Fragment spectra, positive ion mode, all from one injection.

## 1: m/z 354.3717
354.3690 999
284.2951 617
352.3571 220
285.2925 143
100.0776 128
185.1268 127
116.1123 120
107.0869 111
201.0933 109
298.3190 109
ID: Composition C23H48NO+; not identified further. A better scan would help confirm this. Retention 595 s.

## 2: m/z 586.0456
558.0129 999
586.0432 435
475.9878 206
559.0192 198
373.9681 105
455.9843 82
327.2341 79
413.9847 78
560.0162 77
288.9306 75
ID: Mass differences fit C2H4 to 558.0129. No confident formula. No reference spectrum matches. Retention 607 s.

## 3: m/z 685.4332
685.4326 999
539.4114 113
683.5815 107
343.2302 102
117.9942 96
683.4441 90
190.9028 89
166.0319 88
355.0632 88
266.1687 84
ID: Composition C42H63NaO4P+; not identified further. Another ion of the same compound would help confirm this. Retention 627 s.

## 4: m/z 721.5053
685.4283 999
607.3884 632 C38H56O4P+ (loss of C6H14N2)
495.2681 517 C30H40O4P+
551.3278 484 C34H48O4P+ (loss of C10H22N2)
719.5352 418
663.4600 352
552.3256 299 C33H47NO4P+ (loss of C11H23N)
664.4537 225 C41H63NO4P+ (loss of C3H7N)
439.2033 211 C26H32O4P+
686.4355 189
ID: Ion formula probably C44H70N2O4P+. Another ion of the same compound would help confirm this. (p = 0.64). Retention 687 s.

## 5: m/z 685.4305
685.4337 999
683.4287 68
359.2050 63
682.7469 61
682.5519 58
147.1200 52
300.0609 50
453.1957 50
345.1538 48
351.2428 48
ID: Ion formula probably C42H63NaO4P+. Another ion of the same compound would help confirm this. Retention 637 s.

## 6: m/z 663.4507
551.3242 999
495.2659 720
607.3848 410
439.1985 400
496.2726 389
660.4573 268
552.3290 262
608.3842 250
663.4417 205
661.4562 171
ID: Tentatively Tris(2,4-di-tert-butylphenyl)phosphate, CC(C)(C)c1ccc(OP(=O)(Oc2ccc(C(C)(C)C)cc2C(C)(C)C)Oc2ccc(C(C)(C)C)cc2C(C)(C)C)c(C(C)(C)C)c1 or a related isomer (C42H63O4P, [M+H]+). Retention 630 s.

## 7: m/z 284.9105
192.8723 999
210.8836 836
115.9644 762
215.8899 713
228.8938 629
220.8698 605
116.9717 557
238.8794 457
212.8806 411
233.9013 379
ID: Likely inorganic or metal-containing ion. (p = 0.80). Retention 671 s.

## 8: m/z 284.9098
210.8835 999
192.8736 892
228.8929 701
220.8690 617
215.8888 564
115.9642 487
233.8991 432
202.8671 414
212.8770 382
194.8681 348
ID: Likely inorganic or metal-containing ion. A better scan would help confirm this. (p = 0.58). Retention 638 s.

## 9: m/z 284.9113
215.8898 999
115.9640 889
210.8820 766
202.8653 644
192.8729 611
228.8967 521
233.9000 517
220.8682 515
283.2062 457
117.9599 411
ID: Likely inorganic or metal-containing ion. A better scan would help confirm this. (p = 0.78). Retention 706 s.

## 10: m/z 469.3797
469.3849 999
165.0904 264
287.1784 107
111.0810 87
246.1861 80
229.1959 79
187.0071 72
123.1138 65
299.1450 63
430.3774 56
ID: Tentative formulas, best first: C30H49N2O2+ (59% of fragment height). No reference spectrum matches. Retention 614 s.

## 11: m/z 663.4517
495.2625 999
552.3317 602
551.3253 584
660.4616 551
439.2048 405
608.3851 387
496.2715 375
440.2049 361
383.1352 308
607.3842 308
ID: [M+H]+ of C42H63O4P; best candidate, uncertain: Tris(2,4-di-tert-butylphenyl)phosphate, CC(C)(C)c1ccc(OP(=O)(Oc2ccc(C(C)(C)C)cc2C(C)(C)C)Oc2ccc(C(C)(C)C)cc2C(C)(C)C)c(C(C)(C)C)c1. Retention 633 s.

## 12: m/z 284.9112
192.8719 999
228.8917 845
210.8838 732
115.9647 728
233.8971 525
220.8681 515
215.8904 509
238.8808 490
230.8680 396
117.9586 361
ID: Likely inorganic or metal-containing ion. (p = 0.80). Retention 702 s.

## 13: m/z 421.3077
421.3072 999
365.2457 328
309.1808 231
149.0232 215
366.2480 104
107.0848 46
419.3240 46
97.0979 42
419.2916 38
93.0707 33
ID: Mass differences fit C4H8 to 365.2457. By mass alone: 93.0707 C7H9+. No confident formula. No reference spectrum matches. Retention 599 s.

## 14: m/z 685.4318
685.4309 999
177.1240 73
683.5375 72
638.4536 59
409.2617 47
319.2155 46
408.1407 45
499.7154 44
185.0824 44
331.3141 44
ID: Ion formula probably C42H63NaO4P+. Another ion of the same compound would help confirm this. Retention 637 s.

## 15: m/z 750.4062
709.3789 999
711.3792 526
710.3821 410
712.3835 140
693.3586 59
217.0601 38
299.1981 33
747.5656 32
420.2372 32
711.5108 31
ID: Tentative formulas, best first: C39H60NO13+ (79% of fragment height). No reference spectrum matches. Retention 776 s.

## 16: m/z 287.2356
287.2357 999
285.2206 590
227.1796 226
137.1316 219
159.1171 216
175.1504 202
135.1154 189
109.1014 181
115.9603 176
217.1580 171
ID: Ion formula probably C20H31O+. Retention 602 s.

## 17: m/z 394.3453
394.3455 999 C28H44N+ (precursor)
322.2511 161 C23H32N+ (loss of C5H12)
134.0966 140 C9H12N+
323.2560 76
135.1000 12
251.1652 12
324.2606 9
252.1686 6
ID: [M+H]+ of C28H43N; best candidate, uncertain: DODPA, CC(C)(C)CC(C)(C)c1ccc(Nc2ccc(C(C)(C)CC(C)(C)C)cc2)cc1. Class: Benzene and substituted derivatives. (p = 0.70). Retention 607 s.
Chance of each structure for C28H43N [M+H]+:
- 0.70 DODPA, CC(C)(C)CC(C)(C)c1ccc(Nc2ccc(C(C)(C)CC(C)(C)C)cc2)cc1
- 0.12 CCCCCC(C)(C)c1ccc(Nc2ccc(C(C)(C)CCCCC)cc2)cc1
- 0.04 CCC(C)(C)C(C)(C)c1ccc(Nc2ccc(C(C)(C)C(C)(C)CC)cc2)cc1
- 0.14 other

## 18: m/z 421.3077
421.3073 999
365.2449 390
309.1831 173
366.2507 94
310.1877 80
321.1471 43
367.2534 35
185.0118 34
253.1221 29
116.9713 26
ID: Mass differences fit C4H8 to 365.2449. Tentative formulas, best first: C24H41N2O4+ (55% of fragment height). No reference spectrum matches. Retention 615 s.

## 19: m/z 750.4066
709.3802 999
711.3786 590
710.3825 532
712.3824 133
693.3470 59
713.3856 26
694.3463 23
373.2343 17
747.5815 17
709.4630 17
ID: Tentative formulas, best first: C39H60NO13+ (83% of fragment height). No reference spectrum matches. Retention 793 s.

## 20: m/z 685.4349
685.4344 999 C42H63NaO4P+ (precursor)
496.2678 11
609.3997 9 C36H59NaO4P+ (loss of C6H4)
553.3290 6
219.1855 6
397.3159 5
552.3331 5
336.9796 5
357.2346 5
ID: Ion C42H63NaO4P+, likely [M+Na]+ of C42H63O4P; structure open. Another ion of the same compound would help confirm this. (p = 0.75). Retention 695 s.

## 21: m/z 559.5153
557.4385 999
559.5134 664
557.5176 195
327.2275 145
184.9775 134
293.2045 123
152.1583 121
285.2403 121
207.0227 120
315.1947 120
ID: No confident formula. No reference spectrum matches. Retention 723 s.

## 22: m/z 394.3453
394.3451 999 C28H44N+ (precursor)
134.0961 230 C9H12N+
322.2513 200 C23H32N+ (loss of C5H12)
323.2566 90
135.0993 30
251.1671 27
324.2600 13
252.1699 8
378.3167 7
106.0642 7
ID: [M+H]+ of C28H43N; best candidate, uncertain: DODPA, CC(C)(C)CC(C)(C)c1ccc(Nc2ccc(C(C)(C)CC(C)(C)C)cc2)cc1. Class: Benzene and substituted derivatives. (p = 0.69). Retention 608 s.
Chance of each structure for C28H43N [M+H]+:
- 0.69 DODPA, CC(C)(C)CC(C)(C)c1ccc(Nc2ccc(C(C)(C)CC(C)(C)C)cc2)cc1
- 0.12 CCCCCC(C)(C)c1ccc(Nc2ccc(C(C)(C)CCCCC)cc2)cc1
- 0.04 CCC(C)(C)C(C)(C)c1ccc(Nc2ccc(C(C)(C)C(C)(C)CC)cc2)cc1
- 0.15 other

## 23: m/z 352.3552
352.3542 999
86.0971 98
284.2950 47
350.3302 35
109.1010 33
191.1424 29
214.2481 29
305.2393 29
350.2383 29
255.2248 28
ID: Mass differences fit C5H8 to 284.2950. By mass alone: 86.0971 C5H12N+. Possible markers: 86.0971 (leucine or isoleucine immonium). No confident formula. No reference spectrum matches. Retention 612 s.

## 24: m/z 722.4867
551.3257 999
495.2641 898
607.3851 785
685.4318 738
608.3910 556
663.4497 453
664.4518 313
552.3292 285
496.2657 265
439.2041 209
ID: Tentative formulas, best first: C40H68NO10+ (86% of fragment height). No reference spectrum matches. Retention 594 s.

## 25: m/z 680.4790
551.3262 999 C34H48O4P+ (loss of C8H19N)
495.2646 901 C30H40O4P+ (loss of C12H27N)
607.3914 716 C38H56O4P+ (loss of C4H11N)
663.4520 497 C42H64O4P+ (loss of NH3)
552.3297 241
608.3912 233 C37H55NO4P+ (loss of C5H12)
664.4585 227
496.2649 203 C29H39NO4P+ (loss of C13H28)
439.1980 187
440.2091 115
ID: Ion formula probably C42H67NO4P+. Class: Organic phosphoric acids and derivatives. (p = 0.75). Retention 667 s.

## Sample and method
MS platform: maXis
Run type: blank
Study: Cave Bacteria Metabolic Profiling
Accession: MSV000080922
